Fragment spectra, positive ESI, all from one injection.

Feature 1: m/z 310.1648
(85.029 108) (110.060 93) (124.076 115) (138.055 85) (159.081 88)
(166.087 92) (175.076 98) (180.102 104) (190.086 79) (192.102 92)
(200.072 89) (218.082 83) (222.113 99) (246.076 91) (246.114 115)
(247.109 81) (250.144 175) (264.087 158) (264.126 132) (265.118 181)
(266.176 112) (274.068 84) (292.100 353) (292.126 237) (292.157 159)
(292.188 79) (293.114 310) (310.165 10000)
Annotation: Best ion formula, uncertain: C16H24NO5+. This scan alone may not settle the call. RT = 1.6 min

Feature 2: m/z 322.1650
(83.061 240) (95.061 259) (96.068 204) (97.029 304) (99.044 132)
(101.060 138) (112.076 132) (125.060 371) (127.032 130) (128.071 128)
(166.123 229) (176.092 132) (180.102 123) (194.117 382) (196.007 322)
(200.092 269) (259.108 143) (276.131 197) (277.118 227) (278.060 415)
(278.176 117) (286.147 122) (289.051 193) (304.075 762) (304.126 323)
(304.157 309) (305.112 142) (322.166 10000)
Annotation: Composition C17H24NO5+; not identified further. This scan alone may not settle the call. RT = 1.7 min

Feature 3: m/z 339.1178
(95.049 1261)[C6H7O+] (98.060 769)[C5H8NO+] (110.060 1069)[C6H8NO+] (124.076 790)[C7H10NO+] (136.076 875)[C8H10NO+]
(159.080 1096)[C11H11O+] (187.076 800)[C12H11O2+] (190.088 898) (204.103 924)[C12H14NO2+] (205.086 764)[C12H13O3+]
(206.080 792)[C11H12NO3+] (232.097 1023)[C13H14NO3+] (249.123 1293)[C13H17N2O3+ (loss of C2H2O4)] (260.091 902) (265.119 758)[C13H17N2O4+ (loss of C2H2O3)]
(275.101 2028) (276.089 1260) (277.120 1592) (279.098 1336)[C13H15N2O5+ (loss of C2H4O2)] (293.113 3361)[C14H17N2O5+ (loss of CH2O2)]
(293.147 741) (303.096 2274) (303.133 1630) (321.107 7849)[C15H17N2O6+ (loss of H2O)] (321.146 3325)
(322.094 830) (322.135 1029) (339.119 10000)[C15H19N2O7+ (precursor)]
Annotation: Likely formula C15H18N2O7 ([M+H]+, ion C15H19N2O7+). RT = 1.7 min

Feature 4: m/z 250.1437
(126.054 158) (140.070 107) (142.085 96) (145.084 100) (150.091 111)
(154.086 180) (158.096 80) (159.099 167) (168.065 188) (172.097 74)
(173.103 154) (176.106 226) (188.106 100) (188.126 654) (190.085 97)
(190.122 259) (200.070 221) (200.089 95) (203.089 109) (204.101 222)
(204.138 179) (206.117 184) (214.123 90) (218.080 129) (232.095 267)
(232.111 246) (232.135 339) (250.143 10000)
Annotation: Best ion formula, uncertain: C14H20NO3+. RT = 1.7 min

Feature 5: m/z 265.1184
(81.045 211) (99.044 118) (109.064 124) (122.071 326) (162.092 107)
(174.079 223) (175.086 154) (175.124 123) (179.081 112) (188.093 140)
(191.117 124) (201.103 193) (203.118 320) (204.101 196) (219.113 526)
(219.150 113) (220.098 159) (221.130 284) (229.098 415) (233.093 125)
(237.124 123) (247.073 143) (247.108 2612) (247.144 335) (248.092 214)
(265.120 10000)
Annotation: Precursor loses H2O to 247.108, 2 H2O to 229.098, CO2 to 221.130, CH2O2 to 219.113. Candidate ion formulas, none certain: C13H17N2O4+, score 0.96. The first would be C13H16N2O4 as [M+H]+. If C13H17N2O4+: fragment formulas: 248.092 C13H14NO4+, 247.108 C13H15N2O3+, 237.124 C12H17N2O3+, 229.098 C13H13N2O2+, 220.098 C12H14NO3+, 219.113 C12H15N2O2+, 204.101 C12H14NO2+, 203.118 C12H15N2O+, 201.103 C12H13N2O+, 179.081 C9H11N2O2+, 175.124 C11H15N2+, 175.086 C10H11N2O+, 162.092 C10H12NO+, 109.064 C7H9O+, 99.044 C5H7O2+, 81.045 C4H5N2+. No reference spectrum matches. RT = 1.7 min

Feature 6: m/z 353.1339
(95.049 613)[C6H7O+] (110.060 541)[C6H8NO+] (124.076 526)[C7H10NO+] (136.075 671)[C8H10NO+] (159.081 475)[C11H11O+]
(175.075 491)[C11H11O2+] (175.113 596) (201.091 643)[C13H13O2+] (215.070 615)[C13H11O3+] (246.113 757)[C14H16NO3+]
(271.100 673) (272.091 497)[C15H14NO4+ (loss of CH7NO3)] (273.121 548)[C12H19NO6+•] (275.102 656)[C14H15N2O4+ (loss of C2H6O3)] (289.073 692)
(289.115 1528) (290.103 641)[C15H16NO5+ (loss of CH5NO2)] (291.135 564)[C15H19N2O4+ (loss of CH2O3)] (293.111 505) (307.086 933)
(307.127 1734) (317.111 1447) (318.098 583)[C16H16NO6+ (loss of H2O + NH3)] (335.086 2186) (335.124 4293)[C16H19N2O6+ (loss of H2O)]
(335.163 1229) (336.112 1088) (353.135 10000)[C16H21N2O7+ (precursor)]
Annotation: Best ion formula, uncertain: C16H21N2O7+. RT = 1.7 min

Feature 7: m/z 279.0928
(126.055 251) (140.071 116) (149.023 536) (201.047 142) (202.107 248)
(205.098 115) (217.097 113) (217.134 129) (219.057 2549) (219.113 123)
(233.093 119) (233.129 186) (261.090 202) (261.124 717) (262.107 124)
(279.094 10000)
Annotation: Best ion formula, uncertain: C18H16OP+. RT = 1.9 min

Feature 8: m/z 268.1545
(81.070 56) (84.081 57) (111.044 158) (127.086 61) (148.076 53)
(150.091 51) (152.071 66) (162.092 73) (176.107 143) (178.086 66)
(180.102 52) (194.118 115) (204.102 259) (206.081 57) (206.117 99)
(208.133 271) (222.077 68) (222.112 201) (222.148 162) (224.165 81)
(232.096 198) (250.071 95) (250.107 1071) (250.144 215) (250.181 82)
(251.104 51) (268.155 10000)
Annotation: Composition C14H22NO4+; not identified further. RT = 1.9 min

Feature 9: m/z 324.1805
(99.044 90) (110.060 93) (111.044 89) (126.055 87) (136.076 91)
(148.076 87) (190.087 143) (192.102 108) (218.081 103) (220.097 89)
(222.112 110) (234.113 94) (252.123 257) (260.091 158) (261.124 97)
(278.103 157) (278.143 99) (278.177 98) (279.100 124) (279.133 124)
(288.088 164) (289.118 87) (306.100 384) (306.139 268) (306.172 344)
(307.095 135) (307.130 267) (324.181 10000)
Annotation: Best ion formula, uncertain: C17H26NO5+. This scan alone may not settle the call. RT = 1.9 min

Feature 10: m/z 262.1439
(84.045 53)[C4H6NO+] (109.065 60)[C7H9O+] (136.076 51)[C8H10NO+] (146.096 74)[C10H12N+] (153.054 82)[C8H9O3+]
(160.112 73)[C11H14N+] (164.144 82)[C11H18N+ (loss of C4H2O3)] (170.082 74)[C8H12NO3+ (loss of C7H8)] (190.123 68)[C12H16NO+ (loss of C3H4O2)] (192.102 114)[C11H14NO2+ (loss of C4H6O)]
(198.127 98)[C14H16N+ (loss of CH2O2 + H2O)] (202.107 53) (202.123 109)[C13H16NO+ (loss of C2H4O2)] (209.081 50) (215.984 65)
(216.103 104)[C13H14NO2+ (loss of C2H6O)] (216.121 60) (216.139 141)[C14H18NO+ (loss of CH2O2)] (218.118 51)[C13H16NO2+ (loss of C2H4O)] (226.159 90)
(230.102 59) (244.096 62) (244.135 289) (262.144 10000)[C15H20NO3+ (precursor)]
Annotation: Composition C15H20NO3+; not identified further. RT = 1.9 min.
Structure candidates for C15H19NO3 [M+H]+, most likely first: 0.17 Ximoprofen, CC(C(=O)O)c1ccc(C2CCCC(=NO)C2)cc1; 0.83 not listed

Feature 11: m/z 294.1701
(124.076 74)[C7H10NO+] (152.071 59)[C8H10NO2+] (162.091 70)[C10H12NO+] (164.107 61)[C10H14NO+] (174.091 65)[C11H12NO+]
(194.118 56)[C11H16NO2+] (202.086 70) (206.081 62)[C11H12NO3+ (loss of C5H12O)] (206.118 103)[C12H16NO2+ (loss of C4H8O2)] (208.134 63)[C12H18NO2+ (loss of C4H6O2)]
(216.066 63) (220.098 77)[C12H14NO3+ (loss of C4H10O)] (230.082 75) (230.118 99)[C14H16NO2+ (loss of C2H8O2)] (234.113 77)[C13H16NO3+ (loss of C3H8O)]
(234.149 169)[C14H20NO2+ (loss of C2H4O2)] (248.092 130) (248.129 75)[C14H18NO3+ (loss of C2H6O)] (248.165 107)[C15H22NO2+ (loss of CH2O2)] (249.124 102)
(250.143 74)[C14H20NO3+ (loss of C2H4O)] (258.076 55) (258.113 70) (276.088 205) (276.125 270)
(276.163 163) (277.120 126) (294.171 10000)[C16H24NO4+ (precursor)]
Annotation: Composition C16H24NO4+; not identified further. This scan alone may not settle the call. RT = 2.0 min

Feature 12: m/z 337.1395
(85.028 223)[C4H5O2+] (124.076 200)[C7H10NO+] (159.081 182)[C11H11O+] (168.065 218)[C8H10NO3+] (174.091 227)[C11H12NO+]
(185.096 235)[C13H13O+] (202.086 245)[C12H12NO2+] (213.091 191)[C14H13O2+] (220.097 179)[C12H14NO3+] (230.120 223)
(233.129 192)[C13H17N2O2+] (273.080 185) (273.120 469)[C12H19NO6+•] (275.105 195) (275.141 515)
(277.119 365)[C14H17N2O4+ (loss of C2H4O2)] (291.094 362) (291.133 544)[C15H19N2O4+ (loss of CH2O2)] (293.116 211) (293.150 349)[C15H21N2O4+ (loss of CO2)]
(301.081 245) (301.118 757)[C16H17N2O4+ (loss of 2 H2O)] (302.102 226)[C16H16NO5+ (loss of H2O + NH3)] (319.092 849) (319.129 2954)[C16H19N2O5+ (loss of H2O)]
(319.168 500) (320.115 333) (337.141 10000)[C16H21N2O6+ (precursor)]
Annotation: Best ion formula, uncertain: C16H21N2O6+. RT = 2.0 min

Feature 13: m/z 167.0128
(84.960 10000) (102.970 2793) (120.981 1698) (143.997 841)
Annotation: Reads as inorganic or metal-containing ion. RT = 2.0 min

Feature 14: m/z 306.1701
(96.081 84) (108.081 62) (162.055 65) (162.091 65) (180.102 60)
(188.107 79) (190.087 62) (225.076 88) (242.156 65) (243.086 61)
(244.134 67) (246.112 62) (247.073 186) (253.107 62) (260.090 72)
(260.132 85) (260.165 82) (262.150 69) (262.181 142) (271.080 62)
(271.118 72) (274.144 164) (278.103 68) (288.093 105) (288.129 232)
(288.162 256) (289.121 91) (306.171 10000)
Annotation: Best ion formula, uncertain: C17H24NO4+. RT = 2.1 min

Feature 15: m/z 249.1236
(107.086 96)[C8H11+] (160.075 105)[C10H10NO+ (loss of C3H7NO2)] (161.080 90) (161.096 85)[C11H13O+ (loss of C2H4N2O2)] (163.087 85)[C9H11N2O+ (loss of C4H6O2)]
(175.075 96)[C11H11O2+ (loss of C2H6N2O)] (176.108 129)[C11H14NO+ (loss of C2H3NO2)] (188.108 85)[C12H14NO+ (loss of CH3NO2)] (189.066 108)[C10H9N2O2+ (loss of C3H8O)] (189.102 138)[C11H13N2O+ (loss of C2H4O2)]
(190.087 115)[C11H12NO2+ (loss of C2H5NO)] (203.084 204) (203.119 361)[C12H15N2O+ (loss of CH2O2)] (204.102 265)[C12H14NO2+ (loss of CH3NO)] (204.122 73)
(204.139 88) (205.098 78)[C11H13N2O2+ (loss of C2H4O)] (205.133 341)[C12H17N2O+ (loss of CO2)] (221.057 78) (221.093 139)[C11H13N2O3+ (loss of C2H4)]
(221.129 163)[C12H17N2O2+ (loss of CO)] (231.040 153) (231.079 384) (231.113 863)[C13H15N2O2+ (loss of H2O)] (231.150 144)
(232.097 182)[C13H14NO3+ (loss of NH3)] (232.133 73) (249.124 10000)[C13H17N2O3+ (precursor)]
Annotation: Best ion formula, uncertain: C13H17N2O3+. RT = 2.1 min

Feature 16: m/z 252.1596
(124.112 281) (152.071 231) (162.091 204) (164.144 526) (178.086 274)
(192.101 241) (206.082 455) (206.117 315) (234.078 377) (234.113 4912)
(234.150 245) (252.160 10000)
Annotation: Best ion formula, uncertain: C14H22NO3+. RT = 2.2 min

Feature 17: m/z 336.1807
(83.049 144)[C5H7O+] (97.028 403)[C5H5O2+] (98.060 111)[C5H8NO+] (99.044 146)[C5H7O2+] (101.060 744)[C5H9O2+]
(111.045 113)[C6H7O2+] (112.076 282)[C6H10NO+] (140.071 276)[C7H10NO2+] (166.123 165)[C10H16NO+] (176.092 2683)[C7H14NO4+]
(190.108 355)[C8H16NO4+] (275.140 115) (290.107 182) (290.177 146) (291.135 148)
(318.101 214) (318.141 403) (318.172 249) (319.130 254) (336.181 10000)[C18H26NO5+ (precursor)]
Annotation: Best ion formula, uncertain: C18H26NO5+. This scan alone may not settle the call. RT = 2.2 min

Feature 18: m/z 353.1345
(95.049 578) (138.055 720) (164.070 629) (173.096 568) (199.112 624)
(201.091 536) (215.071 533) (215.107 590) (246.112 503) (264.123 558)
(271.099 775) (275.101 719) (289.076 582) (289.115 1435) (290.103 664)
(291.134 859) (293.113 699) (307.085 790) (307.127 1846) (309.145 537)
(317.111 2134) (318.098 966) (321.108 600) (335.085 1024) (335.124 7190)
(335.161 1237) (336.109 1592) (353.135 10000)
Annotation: Composition C16H21N2O7+; not identified further. This scan alone may not settle the call. RT = 2.2 min

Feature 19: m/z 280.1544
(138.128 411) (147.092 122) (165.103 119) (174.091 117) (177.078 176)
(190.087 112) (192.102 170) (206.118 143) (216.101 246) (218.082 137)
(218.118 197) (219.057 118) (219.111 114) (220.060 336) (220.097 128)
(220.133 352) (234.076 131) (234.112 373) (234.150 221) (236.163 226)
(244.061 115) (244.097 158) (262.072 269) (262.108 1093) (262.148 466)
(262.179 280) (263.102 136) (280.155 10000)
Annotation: Best ion formula, uncertain: C15H22NO4+. RT = 2.2 min

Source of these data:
Acquired on: Q Exactive
Preparation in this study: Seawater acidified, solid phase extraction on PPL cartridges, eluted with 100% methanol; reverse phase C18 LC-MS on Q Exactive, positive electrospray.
Run details: run type: pooled QC; method: C18 reverse phase, Q Exactive, positive ESI
Dataset: Lab ETNP 2017 and 2018
Accession: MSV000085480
